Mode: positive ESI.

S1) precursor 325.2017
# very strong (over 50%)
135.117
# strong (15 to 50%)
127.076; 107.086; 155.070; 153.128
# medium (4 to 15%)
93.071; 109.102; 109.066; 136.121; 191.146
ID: Likely formula C18H28O5 ([M+H]+, ion C18H29O5+). (p = 0.78). Eluted at 322 s.

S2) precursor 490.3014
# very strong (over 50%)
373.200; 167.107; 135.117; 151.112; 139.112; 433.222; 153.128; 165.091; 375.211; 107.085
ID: Fragments with one fitting formula: 139.112 C9H15O+, 107.085 C8H11+. No formula scored well. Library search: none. Eluted at 324 s.

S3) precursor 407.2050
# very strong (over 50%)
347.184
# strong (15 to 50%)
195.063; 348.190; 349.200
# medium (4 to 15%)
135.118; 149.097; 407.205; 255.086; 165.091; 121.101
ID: Mass differences fit C2H4O2 to 347.184. Likely formula C20H32O7 ([M+Na]+, ion C20H32NaO7+). (p = 0.83). Eluted at 325 s.
Possible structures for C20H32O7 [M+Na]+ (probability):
CCC1CC(C)C(=O)C=CC=CC(O)C(C)OC(=O)CC(O)C(OC)C1O 21%
CCC1C(O)C(C)C(=O)C=CC=CCC(C)OC(=O)CC(O)C(OC)C1O 13%
none of these 66%

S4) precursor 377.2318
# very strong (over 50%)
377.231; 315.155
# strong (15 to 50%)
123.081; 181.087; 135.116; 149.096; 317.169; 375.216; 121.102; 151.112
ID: Ion formula probably C20H34NaO5+. This scan alone may not settle the call. (p = 0.73). Eluted at 330 s.
Possible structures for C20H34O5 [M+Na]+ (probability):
dinoprost, CCCCCC(O)C=CC1C(O)CC(O)C1CC=CCCCC(=O)O 29%
none of these 71%

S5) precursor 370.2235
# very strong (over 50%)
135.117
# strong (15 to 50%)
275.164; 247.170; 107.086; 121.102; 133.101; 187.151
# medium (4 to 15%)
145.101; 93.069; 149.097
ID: Fragments with one fitting formula: 149.097 C10H13O+, 145.101 C11H13+, 107.086 C8H11+. Candidate ion formulas, none certain: C19H32NO6+ 0.65. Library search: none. Eluted at 334 s.

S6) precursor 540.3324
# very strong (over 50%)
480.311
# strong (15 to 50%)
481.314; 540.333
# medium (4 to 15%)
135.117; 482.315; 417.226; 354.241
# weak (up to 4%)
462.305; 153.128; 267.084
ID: Mass differences fit C2H4O2 to 480.311. No formula scored well. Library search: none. Eluted at 335 s.

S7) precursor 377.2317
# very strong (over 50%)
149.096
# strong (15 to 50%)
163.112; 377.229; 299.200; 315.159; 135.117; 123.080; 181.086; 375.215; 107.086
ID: Fragments with one fitting formula: 107.086 C8H11+. No formula scored well. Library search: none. Eluted at 336 s.

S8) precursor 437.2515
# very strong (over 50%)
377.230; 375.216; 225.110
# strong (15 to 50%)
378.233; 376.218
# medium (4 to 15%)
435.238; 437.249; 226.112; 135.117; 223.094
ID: Mass differences fit C2H4O2 to 377.230. Likely formula C22H38O7 ([M+Na]+, ion C22H38NaO7+). (p = 0.77). Eluted at 338 s.

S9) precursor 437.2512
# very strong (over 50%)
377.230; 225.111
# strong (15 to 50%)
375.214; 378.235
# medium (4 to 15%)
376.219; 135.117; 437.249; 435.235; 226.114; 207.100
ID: Mass differences fit C2H4O2 to 377.230. Likely formula C22H38O7 ([M+Na]+, ion C22H38NaO7+). (p = 0.77). Eluted at 339 s.

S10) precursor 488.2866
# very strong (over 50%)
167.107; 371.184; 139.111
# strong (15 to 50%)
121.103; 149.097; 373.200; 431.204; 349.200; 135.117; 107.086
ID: Fragments with one fitting formula: 149.097 C10H13O+, 107.086 C8H11+. No formula scored well. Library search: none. Eluted at 340 s.

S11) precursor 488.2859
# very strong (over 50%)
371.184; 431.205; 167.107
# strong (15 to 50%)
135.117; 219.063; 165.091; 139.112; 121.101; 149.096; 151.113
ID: Fragments with one fitting formula: 139.112 C9H15O+. No formula scored well. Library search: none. Eluted at 341 s.

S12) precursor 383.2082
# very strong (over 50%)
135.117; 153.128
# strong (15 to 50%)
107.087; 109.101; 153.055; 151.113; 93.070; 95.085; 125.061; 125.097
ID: Fragments with one fitting formula: 125.097 C8H13O+, 109.101 C8H13+, 107.087 C8H11+, 93.070 C7H9+. Candidate ion formulas, none certain: C21H27N4O3+ 0.35. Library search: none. Eluted at 343 s.

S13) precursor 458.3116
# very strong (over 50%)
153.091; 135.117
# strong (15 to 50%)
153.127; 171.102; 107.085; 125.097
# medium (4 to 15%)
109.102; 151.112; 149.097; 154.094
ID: Likely formula C24H40O7 ([M+NH4]+, ion C24H44NO7+). (p = 0.88). Eluted at 348 s.

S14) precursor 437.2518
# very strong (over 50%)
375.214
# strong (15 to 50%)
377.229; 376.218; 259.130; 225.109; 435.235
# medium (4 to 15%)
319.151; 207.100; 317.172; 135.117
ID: Likely formula C22H38O7 ([M+Na]+, ion C22H38NaO7+). (p = 0.75). Eluted at 348 s.

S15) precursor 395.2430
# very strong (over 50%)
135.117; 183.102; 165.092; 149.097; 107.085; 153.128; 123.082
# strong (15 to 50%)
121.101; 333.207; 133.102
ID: Likely formula C22H34O6 ([M+H]+, ion C22H35O6+). (p = 0.83). Eluted at 350 s.

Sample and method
Source given for the study: food metagenome
Mass spectrometer: maXis
This injection: material: Cardamom_dried; extract: ethanol-water (19:1); method: C18 reverse phase UHPLC, ESI positive, Bruker maXis impact HD; setting: solid material, frozen; food category: food_source_plant
Study: GFOP - Food - Beverage - Data set 1
Tags: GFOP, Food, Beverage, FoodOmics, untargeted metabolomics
